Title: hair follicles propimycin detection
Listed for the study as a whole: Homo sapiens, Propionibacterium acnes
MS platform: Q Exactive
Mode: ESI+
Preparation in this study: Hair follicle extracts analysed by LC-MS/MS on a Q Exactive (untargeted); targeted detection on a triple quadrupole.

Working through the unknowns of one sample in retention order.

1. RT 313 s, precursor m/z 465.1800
83.0492 / 30 <C5H7O+>
97.0049 / 5 <CH6O3P+>
101.0597 / 4 <C5H9O2+>
117.0099 / 36
147.0205 / 13 <C5H8O3P+>
147.1166 / 3
165.0311 / 13 <C5H10O4P+>
175.0154 / 43 <C6H8O4P+>
176.0190 / 3
179.0467 / 4
181.0260 / 21 <C5H10O5P+>
227.0468 / 8 <C10H12O4P+>
231.0780 / 8 <C10H16O4P+>
275.0674 / 13
313.1190 / 8 <C15H22O5P+>
321.0284 / 13 <C11H15O7P2+>
331.1300 / 100
332.1333 / 22
369.1823 / 9 <C19H30O5P+>
377.0913 / 42 <C15H23O7P2+>
378.0949 / 9
387.1931 / 37
388.1964 / 10
409.1174 / 16 <C16H27O8P2+>
410.1210 / 3
433.1537 / 61 <C19H31O7P2+>
434.1570 / 17
465.1799 / 24 <C20H35O8P2+ precursor>
ID: Tentative composition C20H35O8P2+. Another ion of the same compound would help confirm this. (p = 0.69)

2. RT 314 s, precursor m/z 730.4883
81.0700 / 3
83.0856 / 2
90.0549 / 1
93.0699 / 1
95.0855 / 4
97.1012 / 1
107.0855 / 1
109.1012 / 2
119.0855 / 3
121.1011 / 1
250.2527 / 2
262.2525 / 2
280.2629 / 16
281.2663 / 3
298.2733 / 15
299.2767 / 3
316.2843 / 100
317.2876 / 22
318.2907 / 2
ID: Tentative formulas, best first: C39H72NO9S+, score 0.15.

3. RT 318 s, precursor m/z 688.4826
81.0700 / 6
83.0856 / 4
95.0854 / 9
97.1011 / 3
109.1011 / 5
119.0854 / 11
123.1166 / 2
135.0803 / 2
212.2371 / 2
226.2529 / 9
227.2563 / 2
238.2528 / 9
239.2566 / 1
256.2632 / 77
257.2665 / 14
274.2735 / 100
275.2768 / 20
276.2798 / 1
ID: Fragments with one fitting formula: 119.0854 C9H11+, 95.0854 C7H11+, 81.0700 C6H9+. Tentative formulas, best first: C33H70NO13+, score 0.14.

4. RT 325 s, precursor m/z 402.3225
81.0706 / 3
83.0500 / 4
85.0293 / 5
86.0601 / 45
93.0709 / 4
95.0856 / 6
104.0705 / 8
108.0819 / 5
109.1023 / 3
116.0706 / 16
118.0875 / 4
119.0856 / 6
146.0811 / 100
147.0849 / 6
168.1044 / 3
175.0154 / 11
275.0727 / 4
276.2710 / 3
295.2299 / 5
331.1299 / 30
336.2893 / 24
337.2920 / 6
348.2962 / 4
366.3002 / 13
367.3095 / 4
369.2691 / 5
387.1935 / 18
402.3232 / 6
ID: Neutral losses: 2 H2O to 366.3002. Fragments with one fitting formula: 146.0811 C6H12NO3+, 119.0856 C9H11+, 116.0706 C5H10NO2+, 104.0705 C4H10NO2+, 95.0856 C7H11+, 86.0601 C4H8NO+.

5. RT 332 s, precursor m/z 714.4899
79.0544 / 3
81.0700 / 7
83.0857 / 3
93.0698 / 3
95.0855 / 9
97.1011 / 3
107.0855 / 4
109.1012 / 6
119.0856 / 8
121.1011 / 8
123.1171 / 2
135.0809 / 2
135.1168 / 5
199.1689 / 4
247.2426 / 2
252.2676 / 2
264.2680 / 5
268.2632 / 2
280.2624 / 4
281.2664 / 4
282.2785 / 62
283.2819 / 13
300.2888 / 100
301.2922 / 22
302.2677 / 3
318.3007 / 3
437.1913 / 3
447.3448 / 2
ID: Fragments with one fitting formula: 119.0856 C9H11+, 109.1012 C8H13+, 95.0855 C7H11+, 81.0700 C6H9+. Tentative formulas, best first: C37H68N3O10+, score 0.12; C49H64NO3+, score 0.09.

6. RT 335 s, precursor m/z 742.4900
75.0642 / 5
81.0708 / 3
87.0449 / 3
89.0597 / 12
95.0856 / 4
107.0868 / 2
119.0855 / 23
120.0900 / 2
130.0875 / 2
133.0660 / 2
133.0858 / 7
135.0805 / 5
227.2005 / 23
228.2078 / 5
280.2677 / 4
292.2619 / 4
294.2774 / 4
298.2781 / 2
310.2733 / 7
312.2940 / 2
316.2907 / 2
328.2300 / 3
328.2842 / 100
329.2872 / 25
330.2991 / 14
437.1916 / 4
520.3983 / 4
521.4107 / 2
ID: Fragments with one fitting formula: 119.0855 C9H11+, 89.0597 C4H9O2+.

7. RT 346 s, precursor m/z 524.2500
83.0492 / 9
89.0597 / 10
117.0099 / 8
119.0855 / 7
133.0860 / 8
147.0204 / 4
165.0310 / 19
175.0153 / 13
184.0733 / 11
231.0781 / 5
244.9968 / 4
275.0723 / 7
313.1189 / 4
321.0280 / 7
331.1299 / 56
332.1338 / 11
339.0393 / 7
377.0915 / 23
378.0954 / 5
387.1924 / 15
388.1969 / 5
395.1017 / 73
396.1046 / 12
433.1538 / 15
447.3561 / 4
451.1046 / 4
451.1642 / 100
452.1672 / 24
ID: Fragments with one fitting formula: 133.0860 C6H13O3+, 119.0855 C9H11+, 89.0597 C4H9O2+, 83.0492 C5H7O+.

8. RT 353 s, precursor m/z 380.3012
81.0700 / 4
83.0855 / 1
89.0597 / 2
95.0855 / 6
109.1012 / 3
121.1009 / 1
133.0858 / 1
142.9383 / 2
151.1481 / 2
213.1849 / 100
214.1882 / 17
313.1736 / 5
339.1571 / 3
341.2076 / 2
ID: Tentative composition C19H42NO6+. Another ion of the same compound would help confirm this. Some main peaks are unassigned, so the spectrum may be mixed.

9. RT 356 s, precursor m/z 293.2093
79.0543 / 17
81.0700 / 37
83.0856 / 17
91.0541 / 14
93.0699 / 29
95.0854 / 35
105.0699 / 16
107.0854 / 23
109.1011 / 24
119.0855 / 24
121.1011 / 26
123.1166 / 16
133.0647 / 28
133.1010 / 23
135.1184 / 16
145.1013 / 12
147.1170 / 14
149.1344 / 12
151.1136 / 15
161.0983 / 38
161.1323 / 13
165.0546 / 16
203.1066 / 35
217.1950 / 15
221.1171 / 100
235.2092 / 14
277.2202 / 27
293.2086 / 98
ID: Fragments with one fitting formula: 161.1323 C12H17+, 147.1170 C11H15+, 145.1013 C11H13+, 133.1010 C10H13+, 119.0855 C9H11+, 109.1011 C8H13+, 107.0854 C8H11+, 105.0699 C8H9+, 95.0854 C7H11+, 93.0699 C7H9+, 91.0541 C7H7+, 83.0856 C6H11+, 81.0700 C6H9+, 79.0543 C6H7+.

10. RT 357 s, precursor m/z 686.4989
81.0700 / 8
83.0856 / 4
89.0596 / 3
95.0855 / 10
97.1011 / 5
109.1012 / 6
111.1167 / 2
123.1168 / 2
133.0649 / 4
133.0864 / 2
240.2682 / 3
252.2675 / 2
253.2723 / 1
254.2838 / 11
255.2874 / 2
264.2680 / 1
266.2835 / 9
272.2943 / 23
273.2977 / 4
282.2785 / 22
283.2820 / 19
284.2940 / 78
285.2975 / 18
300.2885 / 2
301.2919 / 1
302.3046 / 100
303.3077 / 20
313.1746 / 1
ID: Fragments with one fitting formula: 109.1012 C8H13+, 97.1011 C7H13+, 95.0855 C7H11+, 81.0700 C6H9+. Tentative formulas, best first: C41H68NO7+, score 0.39.

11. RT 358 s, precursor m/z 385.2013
81.0700 / 1
83.0492 / 2
84.0808 / 1
95.0855 / 2
105.0698 / 2
119.0855 / 2
123.0803 / 1
133.0647 / 100 <C9H9O+>
134.0680 / 11
251.1274 / 2
338.3776 / 2
350.3781 / 2
368.3888 / 11
ID: C23H29O5+; most likely C23H28O5 as [M+H]+. No structure assigned. (p = 0.80).
Structure candidates for C23H28O5 [M+H]+, most likely first: 0.17 Cc1ccc(C2OC(CO)C3OC(c4ccc(C)c(C)c4)OCC3O2)cc1C; 0.04 1,7-bis(3,4-dimethylphenyl)hepta-1,6-diene-2,3,4,5,6-pentol, Cc1ccc(C=C(O)C(O)C(O)C(O)C(O)=Cc2ccc(C)c(C)c2)cc1C; 0.79 other

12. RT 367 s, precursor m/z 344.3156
81.0700 / 6 <C6H9+>
83.0856 / 4 <C6H11+>
88.0758 / 28 <C4H10NO+>
95.0855 / 7 <C7H11+>
105.0335 / 6
107.0855 / 3
109.1013 / 4 <C8H13+>
119.0855 / 100 <C9H11+>
121.1010 / 4
131.0855 / 11 <C10H11+>
135.0803 / 5 <C9H11O+>
145.1010 / 4 <C11H13+>
163.0751 / 6
164.0789 / 5
195.1167 / 5
209.1329 / 5
222.1409 / 4
237.1637 / 86
255.2318 / 5 <C16H31O2+>
264.2687 / 5 <C18H34N+>
282.2786 / 19 <C18H36NO+>
283.2817 / 5
284.2938 / 4 <C18H38NO+>
300.2889 / 18 <C18H38NO2+>
301.2909 / 4
308.2951 / 5 <C20H38NO+>
326.3051 / 6 <C20H40NO2+>
344.3155 / 28 <C20H42NO3+ precursor>
ID: Tentative composition C20H42NO3+. (p = 0.69)

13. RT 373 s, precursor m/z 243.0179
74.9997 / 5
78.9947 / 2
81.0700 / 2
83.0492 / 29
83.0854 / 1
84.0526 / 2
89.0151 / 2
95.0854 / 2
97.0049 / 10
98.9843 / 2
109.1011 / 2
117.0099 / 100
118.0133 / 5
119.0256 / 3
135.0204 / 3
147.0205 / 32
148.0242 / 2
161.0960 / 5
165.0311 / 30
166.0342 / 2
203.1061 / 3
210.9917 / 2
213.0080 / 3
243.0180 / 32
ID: Reads as calcium adduct ion (CaC9H10NO3Na+). (p = 0.63)

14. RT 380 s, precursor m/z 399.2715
83.0492 / 2 <C5H7O+>
85.0284 / 1 <C4H5O2+>
107.0854 / 1 <C8H11+>
111.0436 / 1 <C6H7O2+>
119.0855 / 10 <C9H11+>
120.0888 / 4
133.0647 / 11 <C9H9O+>
134.0680 / 1
135.0802 / 1 <C9H11O+>
157.1012 / 1 <C12H13+>
159.1168 / 2 <C12H15+>
169.1012 / 1 <C13H13+>
184.0731 / 2
187.1116 / 3 <C13H15O+>
233.1170 / 3
264.2679 / 1
399.2717 / 100 <C20H40NaO6+ precursor>
ID: Tentatively 2-[2-[2-(2-hydroxyethoxy)ethoxy]ethoxy]ethyl dodecanoate, CCCCCCCCCCCC(=O)OCCOCCOCCOCCO or a related isomer (C20H40O6, [M+Na]+). Class: Fatty Acyls. Another ion of the same compound would help confirm this. (p = 0.50)

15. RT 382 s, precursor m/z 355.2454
81.0700 / 8 <C6H9+>
83.0856 / 4 <C6H11+>
85.1012 / 3 <C6H13+>
93.0699 / 2 <C7H9+>
95.0855 / 11 <C7H11+>
97.1012 / 4 <C7H13+>
107.0853 / 2 <C8H11+>
109.1011 / 5 <C8H13+>
111.0804 / 1 <C7H11O+>
111.1167 / 1 <C8H15+>
119.0856 / 2 <C9H11+>
121.1011 / 2
123.1168 / 3
133.1027 / 1
135.1168 / 2
137.1324 / 2 <C10H17+>
147.1169 / 1 <C11H15+>
149.1344 / 1
155.1430 / 6 <C10H19O+>
163.1503 / 1
245.2263 / 2 <C18H29+>
253.2524 / 1 <C17H33O+>
263.2364 / 2 <C18H31O+>
281.2475 / 1 <C18H33O2+>
299.2572 / 1 <C18H35O3+>
315.1901 / 9
316.1934 / 1
355.2456 / 100 <C20H35O5+ precursor>
ID: C20H35O5+; most likely C20H34O5 as [M+H]+. No structure assigned. (p = 0.80)

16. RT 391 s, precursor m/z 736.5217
85.1012 / 24 <C6H13+>
87.0441 / 25 <C4H7O2+>
89.0597 / 100 <C4H9O2+>
90.0629 / 4
119.0855 / 4
121.0647 / 15 <C8H9O+>
131.0703 / 10 <C6H11O3+>
133.0859 / 76 <C6H13O3+>
134.0892 / 5
135.0806 / 3
147.0804 / 11 <C10H11O+>
149.0959 / 4
163.1116 / 5 <C11H15O+>
165.0911 / 9 <C10H13O2+>
175.0968 / 6 <C8H15O4+>
177.1122 / 20 <C8H17O4+>
191.1063 / 4
221.1382 / 3
261.2209 / 23 <C18H29O+>
262.2247 / 4
287.2370 / 3
305.2468 / 26 <C20H33O2+>
306.2493 / 8
349.2737 / 4 <C22H37O3+>
437.1930 / 12
447.3459 / 7
719.4921 / 6 <C38H71O12+>
736.5233 / 6 <C38H74NO12+ precursor>
ID: C38H74NO12+; most likely C38H70O12 as [M+NH4]+. No structure assigned. Class: Phenol ethers. (p = 0.80).
Structure candidates for C38H70O12 [M+NH4]+, most likely first: 0.12 CCCCCCCCCCc1ccc(OCCOCCOCCOCCOCCOCCOCCOCCOCCOCCOCCO)cc1 (in silico); 0.88 other

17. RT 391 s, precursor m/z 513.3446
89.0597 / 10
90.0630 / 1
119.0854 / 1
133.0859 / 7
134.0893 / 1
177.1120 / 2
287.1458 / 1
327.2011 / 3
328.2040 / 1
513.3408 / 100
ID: Fragments with one fitting formula: 119.0854 C9H11+, 89.0597 C4H9O2+.

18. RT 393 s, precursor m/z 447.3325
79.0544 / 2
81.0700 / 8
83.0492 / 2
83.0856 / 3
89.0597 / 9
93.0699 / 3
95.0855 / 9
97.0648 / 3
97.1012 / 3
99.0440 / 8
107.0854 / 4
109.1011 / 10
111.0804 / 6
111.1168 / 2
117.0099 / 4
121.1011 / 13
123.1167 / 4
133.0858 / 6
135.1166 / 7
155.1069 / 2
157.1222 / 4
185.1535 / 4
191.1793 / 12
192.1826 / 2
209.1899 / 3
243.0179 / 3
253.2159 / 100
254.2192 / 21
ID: Tentative formulas, best first: C24H47O7+, score 0.56; C25H51O2S2+, score 0.14. The first would be C24H46O7 as [M+H]+. Under C24H47O7+: fragment formulas: 253.2159 C16H29O2+, 191.1793 C14H23+, 185.1535 C11H21O2+, 111.0804 C7H11O+, 109.1011 C8H13+, 107.0854 C8H11+, 99.0440 C5H7O2+, 95.0855 C7H11+, 81.0700 C6H9+.

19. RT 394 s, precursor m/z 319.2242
79.0543 / 1 <C6H7+>
81.0700 / 4 <C6H9+>
83.0856 / 1 <C6H11+>
85.1013 / 1 <C6H13+>
89.0597 / 9
91.0542 / 1 <C7H7+>
93.0700 / 2 <C7H9+>
95.0856 / 4 <C7H11+>
97.1021 / 1 <C7H13+>
105.0699 / 1 <C8H9+>
107.0702 / 1 <C4H11O3+>
107.0856 / 2 <C8H11+>
109.1013 / 2 <C8H13+>
119.0855 / 2 <C9H11+>
121.1013 / 2
123.1165 / 1
131.0868 / 1
133.0860 / 1
133.1011 / 2 <C10H13+>
135.1166 / 2
147.1168 / 1 <C11H15+>
151.0965 / 6
163.1113 / 1 <C11H15O+>
262.1466 / 1
285.2437 / 2
300.3170 / 2
303.2357 / 2
319.2241 / 100 <C18H32NaO3+ precursor>
ID: Tentative composition C18H32NaO3+. (p = 0.78)
